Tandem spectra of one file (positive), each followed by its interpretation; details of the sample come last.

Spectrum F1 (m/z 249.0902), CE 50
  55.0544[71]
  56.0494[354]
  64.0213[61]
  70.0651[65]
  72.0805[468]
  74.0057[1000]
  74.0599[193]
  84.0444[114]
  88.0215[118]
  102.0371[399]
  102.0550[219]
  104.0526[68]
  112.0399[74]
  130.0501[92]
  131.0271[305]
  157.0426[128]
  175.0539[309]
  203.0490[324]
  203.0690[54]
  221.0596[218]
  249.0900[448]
Ion formula probably C9H17N2O4S+. Estimated probability 0.84. RT = 8.2 min.
Peaks: 249.0900 C9H17N2O4S+ precursor | 221.0596 C7H13N2O4S+ (loss of C2H4) | 203.0490 C7H11N2O3S+ (loss of C2H6O) | 175.0539 C6H11N2O2S+ (loss of C3H6O2) | 157.0426 C6H9N2OS+ (loss of C3H8O3) | 131.0271 C4H7N2OS+ (loss of C5H10O3) | 130.0501 C5H8NO3+ (loss of C4H9NOS) | 112.0399 C5H6NO2+ (loss of C4H11NO2S) | 104.0526 C4H10NS+ (loss of C5H7NO4) | 102.0550 C4H8NO2+ (loss of C5H9NO2S) | 102.0371 C4H8NS+ (loss of C5H9NO4) | 88.0215 C3H6NS+ (loss of C6H11NO4) | 84.0444 C4H6NO+ (loss of C5H11NO3S) | 74.0599 C3H8NO+ (loss of C6H9NO3S) | 74.0057 C2H4NS+ (loss of C7H13NO4) | 72.0805 C4H10N+ (loss of C5H7NO4S) | 70.0651 C4H8N+ (loss of C5H9NO4S) | 64.0213 CH6NS+ (loss of C8H11NO4) | 56.0494 C3H6N+ (loss of C6H11NO4S) | 55.0544 C4H7+ (loss of C5H10N2O4S)

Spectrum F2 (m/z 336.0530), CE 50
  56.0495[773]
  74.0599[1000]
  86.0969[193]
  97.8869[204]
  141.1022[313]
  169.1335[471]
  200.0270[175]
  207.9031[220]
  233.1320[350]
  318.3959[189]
Fragments with one fitting formula: 74.0599 C3H8NO+, 56.0495 C3H6N+. The spectrum may be mixed. RT = 8.2 min

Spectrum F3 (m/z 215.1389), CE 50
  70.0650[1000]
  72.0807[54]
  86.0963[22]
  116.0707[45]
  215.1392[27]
Likely H-Pro-Val-OH, CC(C)C(NC(=O)C1CCCN1)C(=O)O or a close isomer (C10H18N2O3, [M+H]+). Likely class: Carboxylic acids and derivatives. Estimated probability 0.78. RT = 8.1 min.
Ranked candidates for C10H18N2O3 [M+H]+: H-Pro-Val-OH, CC(C)C(NC(=O)C1CCCN1)C(=O)O 78% | other 22%
Peaks: 215.1392 C10H19N2O3+ precursor | 116.0707 C5H10NO2+ (loss of C5H9NO) | 72.0807 C4H10N+ (loss of C6H9NO3) | 70.0650 C4H8N+ (loss of C6H11NO3)

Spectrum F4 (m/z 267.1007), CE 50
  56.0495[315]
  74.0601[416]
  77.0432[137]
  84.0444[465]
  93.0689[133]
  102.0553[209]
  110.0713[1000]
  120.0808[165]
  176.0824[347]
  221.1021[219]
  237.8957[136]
Ion formula probably C9H19N2O5S+. This ion alone may not settle the call. The spectrum may be mixed. RT = 8.1 min

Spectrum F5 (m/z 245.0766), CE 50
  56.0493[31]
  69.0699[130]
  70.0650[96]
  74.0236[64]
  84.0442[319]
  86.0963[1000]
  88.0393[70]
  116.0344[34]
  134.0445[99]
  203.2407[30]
Likely formula C9H12N2O6 ([M+H]+, ion C9H13N2O6+). The spectrum may be mixed. RT = 8.2 min

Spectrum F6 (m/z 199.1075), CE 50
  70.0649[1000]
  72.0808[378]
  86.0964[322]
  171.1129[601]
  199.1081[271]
Likely formula C9H14N2O3 ([M+H]+, ion C9H15N2O3+). Likely class: Carboxylic acids and derivatives. Estimated probability 0.71. RT = 8.2 min.
Peaks: 199.1081 C9H15N2O3+ precursor | 171.1129 C8H15N2O2+ (loss of CO) | 86.0964 C5H12N+ (loss of C4H3NO3) | 72.0808 C4H10N+ (loss of C5H5NO3) | 70.0649 C4H8N+ (loss of C5H7NO3)

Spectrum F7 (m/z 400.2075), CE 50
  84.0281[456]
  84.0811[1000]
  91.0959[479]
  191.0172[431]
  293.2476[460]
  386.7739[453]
Ion formula probably C18H30N3O7+. This ion alone may not settle the call. RT = 8.2 min

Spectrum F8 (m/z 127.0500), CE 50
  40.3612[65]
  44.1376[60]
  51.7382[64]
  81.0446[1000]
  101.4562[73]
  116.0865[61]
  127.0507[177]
Likely formula C5H6N2O2 ([M+H]+, ion C5H7N2O2+). A better scan would help confirm this. Estimated probability 0.85. RT = 8.2 min.
Ranked candidates for C5H6N2O2 [M+H]+: 4-imidazoleacetic acid, O=C(O)Cc1cnc[nH]1 30% | 1-Imidazoleacetic acid, O=C(O)Cn1ccnc1 14% | other 56%
Peaks: 127.0507 C5H7N2O2+ precursor | 81.0446 C4H5N2+ (loss of CH2O2)

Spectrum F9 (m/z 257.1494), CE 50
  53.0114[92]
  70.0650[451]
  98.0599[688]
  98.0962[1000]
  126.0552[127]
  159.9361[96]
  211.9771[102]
Likely formula C12H20N2O4 ([M+H]+, ion C12H21N2O4+). Estimated probability 0.75. RT = 8.2 min.
Ranked candidates for C12H20N2O4 [M+H]+: CCC(C)C(NC(=O)CN1CCCC1=O)C(=O)O 10% | CC(C)CC(NC(=O)C1CCCN1C=O)C(=O)O (in silico) 6% | CCC(C)C(NC(=O)C1CCCN1C=O)C(=O)O (in silico) 5% | CC(C)CC(NC(=O)CN1CCCC1=O)C(=O)O 3% | other 76%
Peaks: 126.0552 C6H8NO2+ (loss of C6H13NO2) | 98.0962 C6H12N+ (loss of C6H9NO4) | 98.0599 C5H8NO+ (loss of C7H13NO3) | 70.0650 C4H8N+ (loss of C8H13NO4)

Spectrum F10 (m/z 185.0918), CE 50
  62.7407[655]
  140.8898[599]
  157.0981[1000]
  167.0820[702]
Composition C8H13N2O3+; not identified further. RT = 8.2 min

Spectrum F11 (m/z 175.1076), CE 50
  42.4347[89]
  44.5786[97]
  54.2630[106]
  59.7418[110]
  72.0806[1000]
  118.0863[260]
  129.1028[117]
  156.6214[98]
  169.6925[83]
Likely Gly-Val, CC(C)C(NC(=O)CN)C(=O)O or a close isomer (C7H14N2O3, [M+H]+). Likely class: Carboxylic acids and derivatives. Estimated probability 0.80. RT = 8.2 min.
Ranked candidates for C7H14N2O3 [M+H]+: Gly-Val, CC(C)C(NC(=O)CN)C(=O)O 80% | other 20%
Peaks: 129.1028 C6H13N2O+ (loss of CH2O2) | 118.0863 C5H12NO2+ (loss of C2H3NO) | 72.0806 C4H10N+ (loss of C3H5NO3)

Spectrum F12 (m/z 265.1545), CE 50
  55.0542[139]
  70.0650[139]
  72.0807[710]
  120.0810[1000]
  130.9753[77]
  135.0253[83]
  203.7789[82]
Likely Valylphenylalanine, CC(C)C(N)C(=O)NC(Cc1ccccc1)C(=O)O or a close isomer (C14H20N2O3, [M+H]+). Likely class: Carboxylic acids and derivatives. Estimated probability 0.82. RT = 8.2 min.
Ranked candidates for C14H20N2O3 [M+H]+: Valylphenylalanine, CC(C)C(N)C(=O)NC(Cc1ccccc1)C(=O)O 37% | other 63%
Peaks: 120.0810 C8H10N+ (loss of C6H11NO3) | 72.0807 C4H10N+ (loss of C10H11NO3) | 70.0650 C4H8N+ (loss of C10H13NO3) | 55.0542 C4H7+

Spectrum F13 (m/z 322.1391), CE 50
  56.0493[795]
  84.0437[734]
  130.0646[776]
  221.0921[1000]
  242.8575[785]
Ion formula probably C15H20N3O5+. Estimated probability 0.52. RT = 8.2 min.
Ranked candidates for C15H16N2O5 [M+NH4]+: Indole-3-acetyl-L-glutamic acid, O=C(O)CCC(NC(=O)Cc1c[nH]c2ccccc12)C(=O)O 29% | other 71%
Peaks: 221.0921 C11H13N2O3+ (loss of C4H7NO2) | 130.0646 C9H8N+ (loss of C6H12N2O5) | 84.0437 C4H6NO+ | 56.0493 C3H6N+

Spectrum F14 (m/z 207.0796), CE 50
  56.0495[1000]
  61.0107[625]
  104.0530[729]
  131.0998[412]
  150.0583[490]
Likely formula C7H14N2O3S ([M+H]+, ion C7H15N2O3S+). Likely class: Carboxylic acids and derivatives. Estimated probability 0.84. RT = 8.2 min.
Ranked candidates for C7H14N2O3S [M+H]+: Methionylglycine, CSCCC(N)C(=O)NCC(=O)O 38% | Glycylmethionine, CSCCC(NC(=O)CN)C(=O)O 19% | 2-(methylcarbamoylamino)-4-methylsulfanylbutanoic acid, CNC(=O)NC(CCSC)C(=O)O 4% | other 39%
Peaks: 150.0583 C5H12NO2S+ (loss of C2H3NO) | 104.0530 C4H10NS+ (loss of C3H5NO3) | 61.0107 C2H5S+ (loss of C5H10N2O3) | 56.0495 C3H6N+ (loss of C4H9NO3S)

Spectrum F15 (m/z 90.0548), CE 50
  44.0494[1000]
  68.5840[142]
[M+H]+ of C3H7NO2; best candidate, uncertain: Alanine, CC(N)C(=O)O. A better scan would help confirm this. Estimated probability 0.53. RT = 8.2 min.
Ranked candidates for C3H7NO2 [M+H]+: Alanine, CC(N)C(=O)O 53% | Sarcosine, CNCC(=O)O 13% | other 34%
Peaks: 44.0494 C2H6N+ (loss of CH2O2)

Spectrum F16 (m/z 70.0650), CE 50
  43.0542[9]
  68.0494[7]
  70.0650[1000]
Composition C4H8N+; not identified further. Estimated probability 0.99. RT = 8.2 min.
Peaks: 70.0650 C4H8N+ precursor | 43.0542 C3H7+ (loss of HCN)

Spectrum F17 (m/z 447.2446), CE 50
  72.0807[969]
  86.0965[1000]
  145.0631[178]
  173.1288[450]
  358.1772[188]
Likely formula C19H34N4O8 ([M+H]+, ion C19H35N4O8+). A better scan would help confirm this. Estimated probability 0.93. RT = 8.2 min.
Ranked candidates for C19H34N4O8 [M+H]+: CCC(C)C(N)C(=O)NC(C(=O)NC(C(=O)NC(CC(=O)O)C(=O)O)C(C)C)C(C)O (in silico) 12% | other 88%
Peaks: 173.1288 C8H17N2O2+ | 145.0631 C8H7N3+• | 86.0965 C5H12N+ | 72.0807 C4H10N+

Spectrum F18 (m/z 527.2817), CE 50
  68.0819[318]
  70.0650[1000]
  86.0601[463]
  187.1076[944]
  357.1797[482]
Likely formula C23H38N6O8 ([M+H]+, ion C23H39N6O8+). A better scan would help confirm this. Estimated probability 0.81. RT = 8.2 min.
Peaks: 357.1797 C20H25N2O4+ (loss of C3H14N4O4) | 187.1076 C8H15N2O3+ | 86.0601 C4H8NO+ | 70.0650 C4H8N+

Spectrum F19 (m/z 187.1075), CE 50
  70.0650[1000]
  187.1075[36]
Likely formula C8H14N2O3 ([M+H]+, ion C8H15N2O3+). A better scan would help confirm this. Estimated probability 0.91. RT = 8.2 min.
Ranked candidates for C8H14N2O3 [M+H]+: H-pro-ala-oh, CC(NC(=O)C1CCCN1)C(=O)O 17% | Alanyl-proline, CC(N)C(=O)N1CCCC1C(=O)O 5% | other 78%
Peaks: 187.1075 C8H15N2O3+ precursor | 70.0650 C4H8N+ (loss of C4H7NO3)

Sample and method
Mass spectrometer: Thermo Orbitrap Exploris 240
Run type: pooled QC
Sample metadata: material: Bacterial cells
Title: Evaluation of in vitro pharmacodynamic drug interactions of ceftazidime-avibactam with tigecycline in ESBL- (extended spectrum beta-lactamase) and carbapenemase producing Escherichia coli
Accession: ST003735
